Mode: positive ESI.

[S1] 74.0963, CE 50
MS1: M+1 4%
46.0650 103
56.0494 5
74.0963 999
The ion is C4H12N+. Class: Organonitrogen compounds. Confidence 1.00. tR 663 s.
Peak formulas, by exact mass: 74.0963: C4H12N+ precursor; 46.0650: C2H8N+ (loss of C2H4)

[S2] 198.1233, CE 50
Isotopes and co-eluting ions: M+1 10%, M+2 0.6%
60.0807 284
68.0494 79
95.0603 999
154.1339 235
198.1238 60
[M+H]+ of C9H15N3O2, probably Hercynine, C[N+](C)(C)C(Cc1cnc[nH]1)C(=O)[O-]. Class: Carboxylic acids and derivatives. Confidence 0.71. tR 661 s.
Peak formulas, by exact mass: 198.1238: C9H16N3O2+ precursor; 154.1339: C8H16N3+ (loss of CO2); 95.0603: C5H7N2+; 68.0494: C4H6N+; 60.0807: C3H10N+ protonated trimethylamine
Structure candidates for C9H15N3O2 [M+H]+, most likely first: 0.71 Hercynine, C[N+](C)(C)C(Cc1cnc[nH]1)C(=O)[O-]; 0.29 not listed

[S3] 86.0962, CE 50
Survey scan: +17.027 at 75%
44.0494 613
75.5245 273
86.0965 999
Likely formula C5H11N ([M+H]+, ion C5H12N+). A better scan would help confirm this. Confidence 0.82. tR 662 s.
Peak formulas, by exact mass: 86.0965: C5H12N+ precursor; 44.0494: C2H6N+ (loss of C3H6)
Structure candidates, most likely first: 0.28 Piperidine, C1CCNCC1 as [M+H]+; 0.05 4-aminopentan-2-ol, CC(N)CC(C)O as [M+H-H2O]+; 0.03 3-methylbutan-1-imine, CC(C)CC=N as [M+H]+; 0.64 not listed

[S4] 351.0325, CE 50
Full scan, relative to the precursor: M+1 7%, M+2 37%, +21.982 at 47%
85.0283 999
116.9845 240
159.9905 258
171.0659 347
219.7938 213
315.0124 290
Losses from the precursor: 2 H2O to 315.0124. By mass alone: 85.0283 C4H5O2+. Ranked ion formulas (unconfirmed): C9H12N4O9P+ (87% of fragment height). tR 659 s.

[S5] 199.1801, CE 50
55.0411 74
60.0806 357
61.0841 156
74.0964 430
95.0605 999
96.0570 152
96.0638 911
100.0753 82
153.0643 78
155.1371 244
Tentative composition C11H23N2O+. Confidence 0.54. The spectrum may be mixed. tR 659 s.
Peak formulas, by exact mass: 100.0753: C5H10NO+ (loss of C6H13N); 95.0605: C5H7N2+; 74.0964: C4H12N+; 60.0806: C3H10N+

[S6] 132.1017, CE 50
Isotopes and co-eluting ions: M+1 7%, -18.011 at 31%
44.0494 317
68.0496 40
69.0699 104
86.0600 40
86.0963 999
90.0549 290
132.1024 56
Likely Leucine, CC(C)CC(N)C(=O)O or a close isomer (C6H13NO2, [M+H]+). Class: Carboxylic acids and derivatives. Confidence 0.81. tR 661 s.
Peak formulas, by exact mass: 132.1024: C6H14NO2+ precursor; 90.0549: C3H8NO2+ (loss of C3H6); 86.0963: C5H12N+ (loss of CH2O2); 86.0600: C4H8NO+ (loss of C2H6O); 69.0699: C5H9+ (loss of CH5NO2); 68.0496: C4H6N+ (loss of C2H8O2); 44.0494: C2H6N+ (loss of C4H8O2)
Structure candidates for C6H13NO2 [M+H]+, most likely first: 0.81 Leucine, CC(C)CC(N)C(=O)O; 0.19 not listed

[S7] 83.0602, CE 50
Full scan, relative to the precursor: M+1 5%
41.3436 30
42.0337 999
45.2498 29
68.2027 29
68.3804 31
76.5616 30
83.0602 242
The ion is C4H7N2+. A better scan would help confirm this. Confidence 0.98. tR 662 s.
Peak formulas, by exact mass: 83.0602: C4H7N2+ precursor; 42.0337: C2H4N+ (loss of C2H3N)

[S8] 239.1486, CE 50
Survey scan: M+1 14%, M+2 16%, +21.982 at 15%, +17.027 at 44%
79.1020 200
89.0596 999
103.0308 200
[M+H]+ of C10H22O6; best candidate, uncertain: pentaethylene glycol, OCCOCCOCCOCCOCCO. Confidence 0.52. tR 661 s.
Peak formulas, by exact mass: 89.0596: C4H9O2+
Structure candidates for C10H22O6 [M+H]+, most likely first: 0.52 pentaethylene glycol, OCCOCCOCCOCCOCCO; 0.48 not listed

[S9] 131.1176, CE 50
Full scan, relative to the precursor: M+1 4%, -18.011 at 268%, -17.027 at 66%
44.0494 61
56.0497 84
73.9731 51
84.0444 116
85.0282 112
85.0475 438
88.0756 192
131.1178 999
Tentative composition C6H15N2O+. May be an in-source fragment. tR 660 s.

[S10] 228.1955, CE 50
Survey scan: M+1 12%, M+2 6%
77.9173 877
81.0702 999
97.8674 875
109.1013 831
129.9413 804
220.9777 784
Tentative composition C13H26NO2+. Much of the strong signal is not assigned to this ion. tR 661 s.

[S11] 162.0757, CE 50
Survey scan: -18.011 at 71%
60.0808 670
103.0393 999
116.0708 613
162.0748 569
Likely formula C6H11NO4 ([M+H]+, ion C6H12NO4+). Confidence 0.84. tR 660 s.
Peak formulas, by exact mass: 162.0748: C6H12NO4+ precursor; 116.0708: C5H10NO2+ (loss of CH2O2); 103.0393: C4H7O3+ (loss of C2H5NO); 60.0808: C3H10N+
Structure candidates for C6H11NO4 [M+H]+, most likely first: 0.32 CC(CC(N)C(=O)O)C(=O)O; 0.68 not listed

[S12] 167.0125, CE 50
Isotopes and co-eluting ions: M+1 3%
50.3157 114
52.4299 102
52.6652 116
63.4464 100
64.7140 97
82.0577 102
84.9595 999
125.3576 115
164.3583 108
Likely inorganic or metal-containing ion. A better scan would help confirm this. Confidence 0.78. tR 663 s.

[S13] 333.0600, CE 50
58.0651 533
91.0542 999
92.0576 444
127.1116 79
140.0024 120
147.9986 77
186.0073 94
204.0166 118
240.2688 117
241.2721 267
By mass alone: 127.1116 C8H15O+, 91.0542 C7H7+, 58.0651 C3H8N+. The spectrum may be mixed. tR 661 s.

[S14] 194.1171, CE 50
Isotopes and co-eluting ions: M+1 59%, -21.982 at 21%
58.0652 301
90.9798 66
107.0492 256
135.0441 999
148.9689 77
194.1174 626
Losses from the precursor: C3H9N to 135.0441. By mass alone: 107.0492 C7H7O+, 58.0652 C3H8N+. tR 658 s.

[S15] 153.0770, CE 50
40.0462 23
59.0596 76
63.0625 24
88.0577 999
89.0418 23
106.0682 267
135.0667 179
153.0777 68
Losses from the precursor: H2O to 135.0667. By mass alone: 135.0667 C6H7N4+. tR 660 s.

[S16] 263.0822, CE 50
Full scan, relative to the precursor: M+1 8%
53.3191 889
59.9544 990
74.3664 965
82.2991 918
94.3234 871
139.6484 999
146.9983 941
The ion is C8H20KN2O3S+. This ion alone may not settle the call. Much of the strong signal is not assigned to this ion. tR 659 s.

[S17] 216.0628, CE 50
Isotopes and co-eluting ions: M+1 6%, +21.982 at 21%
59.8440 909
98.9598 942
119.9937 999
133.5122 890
Tentative composition C5H15NO6P+. A better scan would help confirm this. Much of the strong signal is not assigned to this ion. tR 661 s.

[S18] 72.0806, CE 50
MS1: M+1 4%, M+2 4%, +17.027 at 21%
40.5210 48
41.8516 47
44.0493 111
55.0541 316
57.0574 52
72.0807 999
Likely formula C4H9N ([M+H]+, ion C4H10N+). Confidence 0.91. tR 662 s.
Peak formulas, by exact mass: 72.0807: C4H10N+ precursor; 55.0541: C4H7+ (loss of NH3); 44.0493: C2H6N+ (loss of C2H4)
Structure candidates, most likely first: 0.21 Pyrrolidine, C1CCNC1 as [M+H]+; 0.05 1-amino-2-methylpropan-2-ol, CC(C)(O)CN as [M+H-H2O]+; 0.74 not listed

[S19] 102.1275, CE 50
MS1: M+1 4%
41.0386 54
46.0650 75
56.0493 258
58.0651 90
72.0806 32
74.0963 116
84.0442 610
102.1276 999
The ion is C6H16N+. tR 660 s.

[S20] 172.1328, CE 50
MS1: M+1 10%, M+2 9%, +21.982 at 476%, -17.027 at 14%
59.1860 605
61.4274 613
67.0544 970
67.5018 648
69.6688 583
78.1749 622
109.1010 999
The ion is C9H18NO2+. Much of the strong signal is not assigned to this ion. tR 659 s.

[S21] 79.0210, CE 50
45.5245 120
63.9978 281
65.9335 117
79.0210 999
[M+H]+ of C2H6OS, probably Dimethyl sulfoxide, C[S+](C)[O-]. A better scan would help confirm this. Confidence 0.84. tR 661 s.
Structure candidates for C2H6OS [M+H]+, most likely first: 0.84 Dimethyl sulfoxide, C[S+](C)[O-]; 0.16 not listed

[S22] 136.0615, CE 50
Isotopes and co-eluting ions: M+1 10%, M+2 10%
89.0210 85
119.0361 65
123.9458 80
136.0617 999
Tentative composition C5H6N5+. tR 660 s.

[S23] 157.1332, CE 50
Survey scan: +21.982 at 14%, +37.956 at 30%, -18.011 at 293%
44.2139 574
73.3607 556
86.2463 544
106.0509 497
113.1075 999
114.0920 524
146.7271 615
Likely formula C8H16N2O ([M+H]+, ion C8H17N2O+). Much of the strong signal is not assigned to this ion. tR 661 s.

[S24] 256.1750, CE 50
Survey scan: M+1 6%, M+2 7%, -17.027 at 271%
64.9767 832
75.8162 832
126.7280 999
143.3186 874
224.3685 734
Tentative composition C10H26NO6+. This ion alone may not settle the call. Much of the strong signal is not assigned to this ion. tR 660 s.

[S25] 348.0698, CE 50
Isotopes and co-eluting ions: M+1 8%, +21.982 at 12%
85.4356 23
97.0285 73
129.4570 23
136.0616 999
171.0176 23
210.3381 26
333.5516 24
[M+H]+ of C10H14N5O7P; a weak lead is adenosine 5'-monophosphate, Nc1ncnc2c1ncn2C1OC(COP(=O)(O)O)C(O)C1O or something close to it. Confidence 0.60. tR 663 s.
Peak formulas, by exact mass: 136.0616: C5H6N5+; 97.0285: C5H5O2+
Structure candidates for C10H14N5O7P [M+H]+, most likely first: 0.48 adenosine 5'-monophosphate, Nc1ncnc2c1ncn2C1OC(COP(=O)(O)O)C(O)C1O; 0.11 2'-Adenylic acid, Nc1ncnc2c1ncn2C1OC(CO)C(O)C1OP(=O)(O)O; 0.03 7-(5-O-phosphono-ribofuranosyl)-7H-purin-2-amine, N=c1nc2ncn(C3OC(COP(=O)(O)O)C(O)C3O)c2c[nH]1; 0.38 not listed

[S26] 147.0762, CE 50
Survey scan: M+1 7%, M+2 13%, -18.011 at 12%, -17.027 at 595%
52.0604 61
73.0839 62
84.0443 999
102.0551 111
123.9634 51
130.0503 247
[M+H]+ of C5H10N2O3, probably Glutamine, NC(=O)CCC(N)C(=O)O. Class: Carboxylic acids and derivatives. Confidence 0.90. tR 660 s.
Peak formulas, by exact mass: 130.0503: C5H8NO3+ (loss of NH3); 102.0551: C4H8NO2+ (loss of CH3NO); 84.0443: C4H6NO+ (loss of CH5NO2)
Structure candidates for C5H10N2O3 [M+H]+, most likely first: 0.90 Glutamine, NC(=O)CCC(N)C(=O)O; 0.10 not listed

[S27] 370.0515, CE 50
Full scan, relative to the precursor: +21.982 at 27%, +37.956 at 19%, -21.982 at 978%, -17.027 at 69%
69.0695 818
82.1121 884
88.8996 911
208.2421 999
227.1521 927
The ion is C10H14N5NaO7P+. A better scan would help confirm this. Much of the strong signal is not assigned to this ion. tR 659 s.

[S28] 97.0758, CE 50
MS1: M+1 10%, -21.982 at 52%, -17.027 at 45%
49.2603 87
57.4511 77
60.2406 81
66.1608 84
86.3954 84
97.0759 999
The ion is C5H9N2+. A better scan would help confirm this. tR 663 s.

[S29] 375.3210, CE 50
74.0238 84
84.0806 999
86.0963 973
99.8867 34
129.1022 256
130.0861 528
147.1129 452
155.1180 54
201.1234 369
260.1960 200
The ion is C20H43N2O4+. A better scan would help confirm this. Confidence 0.95. The spectrum may be mixed. tR 663 s.
Peak formulas, by exact mass: 201.1234: C9H17N2O3+; 155.1180: C8H15N2O+; 147.1129: C6H15N2O2+; 130.0861: C6H12NO2+; 129.1022: C6H13N2O+; 86.0963: C5H12N+; 84.0806: C5H10N+; 74.0238: C2H4NO2+

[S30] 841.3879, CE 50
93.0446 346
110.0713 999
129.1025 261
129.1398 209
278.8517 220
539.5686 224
By mass alone: 129.1025 C6H13N2O+, 110.0713 C5H8N3+, 93.0446 C5H5N2+. The spectrum may be mixed. tR 662 s.

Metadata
Organism: Homo sapiens (uninfected)
MS platform: Thermo Orbitrap Exploris 240
Treatment: vehicle (DMSO)
Time: 12 h
Material: red blood cells
Health: uninfected
Sample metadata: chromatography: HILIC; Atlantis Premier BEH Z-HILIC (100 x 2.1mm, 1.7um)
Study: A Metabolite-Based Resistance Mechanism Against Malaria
